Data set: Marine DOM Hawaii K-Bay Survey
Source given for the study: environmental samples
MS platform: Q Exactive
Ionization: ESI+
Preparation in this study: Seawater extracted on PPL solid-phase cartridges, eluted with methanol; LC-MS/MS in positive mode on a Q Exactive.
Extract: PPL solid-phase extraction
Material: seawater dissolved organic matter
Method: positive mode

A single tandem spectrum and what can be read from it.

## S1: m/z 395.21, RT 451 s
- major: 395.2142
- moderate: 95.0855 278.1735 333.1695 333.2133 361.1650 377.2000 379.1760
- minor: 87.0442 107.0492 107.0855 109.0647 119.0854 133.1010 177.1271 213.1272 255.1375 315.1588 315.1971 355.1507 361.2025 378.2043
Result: Small ions: 119.0854 C9H11+, 107.0855 C8H11+, 95.0855 C7H11+, 87.0442 C4H7O2+. No confident formula. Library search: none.
